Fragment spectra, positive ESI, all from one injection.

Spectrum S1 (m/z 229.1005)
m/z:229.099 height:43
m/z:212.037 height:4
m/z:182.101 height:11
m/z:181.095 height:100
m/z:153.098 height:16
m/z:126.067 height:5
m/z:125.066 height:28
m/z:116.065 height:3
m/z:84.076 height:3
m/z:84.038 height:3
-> Tentative composition C10H17N2O2S+. A better scan would help confirm this. Much of the strong signal is not assigned to this ion. Observed at 116 s.

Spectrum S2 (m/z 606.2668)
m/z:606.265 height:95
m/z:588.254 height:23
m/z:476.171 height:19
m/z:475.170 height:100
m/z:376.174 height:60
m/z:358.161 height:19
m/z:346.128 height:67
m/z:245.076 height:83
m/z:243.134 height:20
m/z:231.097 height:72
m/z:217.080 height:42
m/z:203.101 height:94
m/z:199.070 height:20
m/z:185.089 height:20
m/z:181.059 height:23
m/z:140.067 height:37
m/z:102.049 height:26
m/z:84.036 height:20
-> Losses from the precursor: H2O to 588.254. No confident formula. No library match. Observed at 100 s.

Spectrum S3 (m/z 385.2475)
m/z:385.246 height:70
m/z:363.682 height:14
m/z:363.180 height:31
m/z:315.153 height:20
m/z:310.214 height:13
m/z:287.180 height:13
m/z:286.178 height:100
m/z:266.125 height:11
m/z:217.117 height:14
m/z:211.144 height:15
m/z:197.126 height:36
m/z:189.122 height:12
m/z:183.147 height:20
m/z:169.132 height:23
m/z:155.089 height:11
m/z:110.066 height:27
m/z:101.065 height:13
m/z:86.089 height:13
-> Tentative composition C18H33N4O5+. A better scan would help confirm this. Observed at 117 s.

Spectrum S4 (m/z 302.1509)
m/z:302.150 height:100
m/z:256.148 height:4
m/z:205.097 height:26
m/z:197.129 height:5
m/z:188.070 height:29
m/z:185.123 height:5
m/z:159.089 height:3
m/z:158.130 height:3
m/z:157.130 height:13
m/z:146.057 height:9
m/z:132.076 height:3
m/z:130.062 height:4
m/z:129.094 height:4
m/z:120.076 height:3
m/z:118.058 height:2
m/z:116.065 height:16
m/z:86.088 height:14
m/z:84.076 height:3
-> Tentatively prolyltryptophan, O=C(O)C(Cc1c[nH]c2ccccc12)NC(=O)C1CCCN1 or a related isomer (C16H19N3O3, [M+H]+). Observed at 96 s.

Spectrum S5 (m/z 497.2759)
m/z:497.276 height:13 label:precursor
m/z:268.167 height:5
m/z:240.172 height:4
m/z:231.116 height:8
m/z:230.113 height:100 label:C9H16N3O4+
m/z:213.087 height:3
m/z:155.078 height:14 label:C5H9N5O+•
m/z:133.057 height:2
m/z:127.082 height:11
m/z:86.089 height:3
-> Tentatively CCC(C)C(NC(=O)C1CCCN1C(=O)CN)C(=O)N1CCCC1C(=O)NC(CC(N)=O)C(=O)O or a related isomer (C22H36N6O7, [M+H]+). (p = 0.52). Observed at 112 s.
Chance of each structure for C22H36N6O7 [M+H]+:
  30% CCC(C)C(NC(=O)C1CCCN1C(=O)CN)C(=O)N1CCCC1C(=O)NC(CC(N)=O)C(=O)O
  10% CC(C)CC(NC(=O)C1CCCN1C(=O)CN)C(=O)N1CCCC1C(=O)NC(CC(N)=O)C(=O)O (in silico)
  60% other

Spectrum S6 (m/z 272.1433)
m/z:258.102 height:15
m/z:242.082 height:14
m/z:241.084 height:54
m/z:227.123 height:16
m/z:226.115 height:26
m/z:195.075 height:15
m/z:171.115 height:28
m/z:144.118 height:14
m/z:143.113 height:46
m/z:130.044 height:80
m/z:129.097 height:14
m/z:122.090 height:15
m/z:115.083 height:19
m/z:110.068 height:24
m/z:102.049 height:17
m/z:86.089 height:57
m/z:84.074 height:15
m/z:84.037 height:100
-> Losses from the precursor: CH3NO to 227.123. No confident formula. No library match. Observed at 109 s.

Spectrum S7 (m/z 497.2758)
m/z:497.277 height:10
m/z:343.200 height:2
m/z:268.166 height:4
m/z:244.128 height:2
m/z:240.170 height:4 label:C12H22N3O2+
m/z:231.115 height:10
m/z:230.113 height:100 label:C9H16N3O4+
m/z:213.085 height:3
m/z:155.078 height:14
m/z:133.058 height:2
m/z:127.082 height:11
m/z:86.090 height:4
-> Tentatively CCC(C)C(NC(=O)C1CCCN1C(=O)CN)C(=O)N1CCCC1C(=O)NC(CC(N)=O)C(=O)O or a related isomer (C22H36N6O7, [M+H]+). Likely class: Polypeptides. (p = 0.52). Observed at 111 s.
Chance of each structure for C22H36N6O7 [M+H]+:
  30% CCC(C)C(NC(=O)C1CCCN1C(=O)CN)C(=O)N1CCCC1C(=O)NC(CC(N)=O)C(=O)O
  10% CC(C)CC(NC(=O)C1CCCN1C(=O)CN)C(=O)N1CCCC1C(=O)NC(CC(N)=O)C(=O)O (in silico)
  60% other

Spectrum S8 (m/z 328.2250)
m/z:229.154 height:6 label:C11H21N2O3+ (loss of C5H9NO)
m/z:214.162 height:7
m/z:213.159 height:53 label:C11H21N2O2+ (loss of C5H9NO2)
m/z:186.165 height:10
m/z:185.163 height:94 label:C10H21N2O+ (loss of C6H9NO3)
m/z:117.070 height:7
m/z:116.066 height:100
m/z:110.066 height:2
m/z:87.093 height:3
m/z:86.090 height:47
-> Tentative composition C16H30N3O4+. A better scan would help confirm this. (p = 0.82). Observed at 103 s.
Chance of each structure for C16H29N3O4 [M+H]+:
  15% Leu-Val-Pro, CC(C)CC(N)C(=O)NC(C(=O)N1CCCC1C(=O)O)C(C)C
  9% Ile-Val-Pro, CCC(C)C(N)C(=O)NC(C(=O)N1CCCC1C(=O)O)C(C)C
  5% Val-Leu-Pro, CC(C)CC(NC(=O)C(N)C(C)C)C(=O)N1CCCC1C(=O)O
  4% Val-Ile-Pro, CCC(C)C(NC(=O)C(N)C(C)C)C(=O)N1CCCC1C(=O)O
  67% other

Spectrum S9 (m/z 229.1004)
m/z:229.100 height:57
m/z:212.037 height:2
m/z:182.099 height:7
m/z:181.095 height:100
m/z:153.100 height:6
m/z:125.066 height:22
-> Tentative composition C10H17N2O2S+. This spectrum alone may not be enough to confirm it. Much of the strong signal is not assigned to this ion. Observed at 114 s.

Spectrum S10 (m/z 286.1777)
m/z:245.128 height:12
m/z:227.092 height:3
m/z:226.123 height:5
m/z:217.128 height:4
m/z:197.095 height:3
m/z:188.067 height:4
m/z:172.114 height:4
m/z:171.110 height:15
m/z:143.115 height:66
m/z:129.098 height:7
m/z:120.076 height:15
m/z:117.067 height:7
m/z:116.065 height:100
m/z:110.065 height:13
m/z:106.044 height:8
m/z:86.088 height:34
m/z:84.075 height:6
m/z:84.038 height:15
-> Tentative composition C13H24N3O4+. Much of the strong signal is not assigned to this ion. Observed at 101 s.

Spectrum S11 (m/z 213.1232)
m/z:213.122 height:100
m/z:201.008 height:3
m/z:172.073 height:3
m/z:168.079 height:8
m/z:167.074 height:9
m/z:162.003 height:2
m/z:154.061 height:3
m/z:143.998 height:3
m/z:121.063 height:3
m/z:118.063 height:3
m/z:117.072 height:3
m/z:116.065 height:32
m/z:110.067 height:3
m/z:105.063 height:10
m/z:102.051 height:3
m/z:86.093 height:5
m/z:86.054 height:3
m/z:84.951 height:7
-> Tentative composition C10H17N2O3+. Possibly formed in the source. Observed at 98 s.

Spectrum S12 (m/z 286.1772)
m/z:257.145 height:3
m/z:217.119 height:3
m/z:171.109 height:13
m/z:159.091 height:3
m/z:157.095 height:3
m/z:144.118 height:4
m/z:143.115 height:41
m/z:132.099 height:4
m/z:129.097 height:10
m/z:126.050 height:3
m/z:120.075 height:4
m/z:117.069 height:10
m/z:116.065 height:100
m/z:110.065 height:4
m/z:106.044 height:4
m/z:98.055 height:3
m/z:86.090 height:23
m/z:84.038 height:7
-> Tentative composition C13H24N3O4+. A better scan would help confirm this. Much of the strong signal is not assigned to this ion. Observed at 98 s.

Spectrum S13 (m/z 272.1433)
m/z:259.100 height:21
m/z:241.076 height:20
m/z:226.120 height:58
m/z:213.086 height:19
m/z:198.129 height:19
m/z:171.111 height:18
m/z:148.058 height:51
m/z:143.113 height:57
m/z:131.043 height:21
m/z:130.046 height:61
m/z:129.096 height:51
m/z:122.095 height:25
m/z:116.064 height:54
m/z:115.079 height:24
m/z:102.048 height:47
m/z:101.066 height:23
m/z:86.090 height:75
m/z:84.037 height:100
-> No confident formula. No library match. Observed at 111 s.

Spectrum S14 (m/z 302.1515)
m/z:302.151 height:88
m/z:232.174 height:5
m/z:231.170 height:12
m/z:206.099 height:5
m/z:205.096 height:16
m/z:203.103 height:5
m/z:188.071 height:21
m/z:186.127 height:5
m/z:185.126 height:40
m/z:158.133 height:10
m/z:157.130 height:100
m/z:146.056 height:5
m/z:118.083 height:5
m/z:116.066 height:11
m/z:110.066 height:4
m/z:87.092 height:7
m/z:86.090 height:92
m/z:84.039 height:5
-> Ion formula C16H20N3O3+; adduct and structure open. A better scan would help confirm this. Much of the strong signal is not assigned to this ion. Observed at 100 s.

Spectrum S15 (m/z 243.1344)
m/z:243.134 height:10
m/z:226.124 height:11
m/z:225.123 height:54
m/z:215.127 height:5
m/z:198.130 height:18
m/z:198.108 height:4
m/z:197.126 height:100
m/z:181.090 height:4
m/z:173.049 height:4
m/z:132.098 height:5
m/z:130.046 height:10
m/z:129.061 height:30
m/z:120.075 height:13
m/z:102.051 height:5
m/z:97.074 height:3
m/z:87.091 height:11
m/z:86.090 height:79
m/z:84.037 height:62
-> C11H19N2O4+; most likely C11H18N2O4 as [M+H]+. No structure assigned. Much of the strong signal is not assigned to this ion. Observed at 111 s.

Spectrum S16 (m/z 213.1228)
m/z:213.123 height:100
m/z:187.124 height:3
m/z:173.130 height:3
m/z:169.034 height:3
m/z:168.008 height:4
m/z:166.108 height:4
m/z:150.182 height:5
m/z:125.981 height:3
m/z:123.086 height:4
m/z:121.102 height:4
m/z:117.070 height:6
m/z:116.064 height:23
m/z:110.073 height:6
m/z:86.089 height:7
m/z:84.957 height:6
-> Tentative composition C10H17N2O3+. Possibly formed in the source. Observed at 101 s.

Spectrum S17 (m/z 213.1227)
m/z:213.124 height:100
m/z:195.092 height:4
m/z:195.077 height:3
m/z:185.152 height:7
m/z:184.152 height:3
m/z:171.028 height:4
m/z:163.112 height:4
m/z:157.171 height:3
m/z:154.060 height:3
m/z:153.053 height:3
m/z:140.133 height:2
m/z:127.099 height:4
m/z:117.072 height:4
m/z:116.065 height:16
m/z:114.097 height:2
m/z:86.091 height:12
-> Tentative composition C10H17N2O3+. Possibly formed in the source. Observed at 103 s.

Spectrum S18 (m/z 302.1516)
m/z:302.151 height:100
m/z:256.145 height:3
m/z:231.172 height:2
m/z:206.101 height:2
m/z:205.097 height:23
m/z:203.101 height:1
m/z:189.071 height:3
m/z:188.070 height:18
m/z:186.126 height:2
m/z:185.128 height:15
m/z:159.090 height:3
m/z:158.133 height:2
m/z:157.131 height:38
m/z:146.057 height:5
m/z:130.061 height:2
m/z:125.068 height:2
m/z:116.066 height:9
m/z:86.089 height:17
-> Ion formula C16H20N3O3+; adduct and structure open. Observed at 99 s.

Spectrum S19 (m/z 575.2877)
m/z:575.285 height:100 label:precursor
m/z:519.287 height:9
m/z:428.218 height:48 label:C23H30N3O5+ (loss of C4H9N3O3)
m/z:368.166 height:10
m/z:331.163 height:42
m/z:245.128 height:40 label:C14H17N2O2+
m/z:234.111 height:12 label:C13H16NO3+
m/z:226.119 height:20
m/z:217.131 height:31
m/z:216.123 height:20
m/z:216.100 height:11
m/z:214.128 height:10
m/z:213.123 height:68 label:C10H17N2O3+
m/z:188.110 height:17
m/z:187.105 height:37
m/z:185.055 height:10 label:C7H9N2O4+
m/z:120.075 height:25
m/z:116.066 height:18
-> Tentatively NC(=O)CCC(NC(=O)C1CCCN1C(=O)C1CCCN1C(=O)C(N)Cc1ccccc1)C(=O)NC(CO)C(=O)O or a related isomer (C27H38N6O8, [M+H]+). (p = 0.66). Observed at 113 s.
Chance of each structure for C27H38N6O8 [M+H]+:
  66% NC(=O)CCC(NC(=O)C1CCCN1C(=O)C1CCCN1C(=O)C(N)Cc1ccccc1)C(=O)NC(CO)C(=O)O
  34% other

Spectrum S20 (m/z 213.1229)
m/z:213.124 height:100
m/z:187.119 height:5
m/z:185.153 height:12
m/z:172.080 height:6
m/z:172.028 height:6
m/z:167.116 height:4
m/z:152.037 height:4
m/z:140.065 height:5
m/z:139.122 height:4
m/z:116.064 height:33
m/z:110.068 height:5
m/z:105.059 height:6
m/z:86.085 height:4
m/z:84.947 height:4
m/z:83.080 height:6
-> Losses from the precursor: CH2O2 to 167.116, C2H2O3 to 139.122. No confident formula. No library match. Observed at 106 s.

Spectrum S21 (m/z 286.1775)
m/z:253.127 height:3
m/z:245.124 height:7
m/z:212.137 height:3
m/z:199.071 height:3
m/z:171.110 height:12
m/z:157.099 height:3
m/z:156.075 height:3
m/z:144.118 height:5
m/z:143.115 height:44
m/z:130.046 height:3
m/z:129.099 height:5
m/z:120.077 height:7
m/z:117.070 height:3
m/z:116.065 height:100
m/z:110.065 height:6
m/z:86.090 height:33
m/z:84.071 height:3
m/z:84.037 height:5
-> Tentative composition C13H24N3O4+. Much of the strong signal is not assigned to this ion. Observed at 100 s.

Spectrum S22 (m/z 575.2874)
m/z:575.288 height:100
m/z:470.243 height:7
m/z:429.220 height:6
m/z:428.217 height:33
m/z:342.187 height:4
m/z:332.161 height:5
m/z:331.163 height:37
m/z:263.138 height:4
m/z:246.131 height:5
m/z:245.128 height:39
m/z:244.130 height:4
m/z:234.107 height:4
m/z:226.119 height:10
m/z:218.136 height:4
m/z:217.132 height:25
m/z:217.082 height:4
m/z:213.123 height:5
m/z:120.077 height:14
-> Ranked ion formulas (unconfirmed): C32H39N4O6+ 0.23. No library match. Observed at 107 s.

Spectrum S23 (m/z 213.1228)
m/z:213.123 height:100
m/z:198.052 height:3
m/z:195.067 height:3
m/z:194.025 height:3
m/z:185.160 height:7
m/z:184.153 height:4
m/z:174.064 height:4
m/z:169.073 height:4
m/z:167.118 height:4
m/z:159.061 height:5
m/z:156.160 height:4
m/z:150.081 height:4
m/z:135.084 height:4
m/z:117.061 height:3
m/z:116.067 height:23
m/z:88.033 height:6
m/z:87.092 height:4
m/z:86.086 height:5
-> Tentative composition C10H17N2O3+. Possibly formed in the source. Observed at 105 s.

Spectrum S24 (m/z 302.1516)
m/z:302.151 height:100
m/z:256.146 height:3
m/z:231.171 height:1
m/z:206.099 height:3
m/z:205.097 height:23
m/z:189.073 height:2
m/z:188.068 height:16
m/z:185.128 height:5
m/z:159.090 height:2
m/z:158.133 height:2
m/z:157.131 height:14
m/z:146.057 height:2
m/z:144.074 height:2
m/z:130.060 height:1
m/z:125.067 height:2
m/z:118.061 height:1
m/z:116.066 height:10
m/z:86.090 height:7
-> Tentative composition C16H20N3O3+. A better scan would help confirm this. Observed at 98 s.

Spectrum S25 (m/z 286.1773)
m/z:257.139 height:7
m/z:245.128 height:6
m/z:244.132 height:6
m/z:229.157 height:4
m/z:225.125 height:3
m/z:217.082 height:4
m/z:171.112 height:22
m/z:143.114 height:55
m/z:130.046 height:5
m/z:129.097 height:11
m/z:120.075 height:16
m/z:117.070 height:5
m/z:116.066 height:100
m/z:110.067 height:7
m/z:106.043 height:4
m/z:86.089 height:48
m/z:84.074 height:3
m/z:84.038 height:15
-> Tentative composition C13H24N3O4+. Much of the strong signal is not assigned to this ion. Observed at 99 s.

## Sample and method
Species named by the depositors: Homo sapiens
Mass spectrometer: maXis
Run details: setting: aerobic; material: culture supernatant; method: C18 reverse phase, positive ESI, maXis Impact HD; strain: Lactobacillus gasseri SV-16A-US; medium: tryptic soy broth; extract: SPE, 100% methanol elution
Dataset: HMP cultures full set
MassIVE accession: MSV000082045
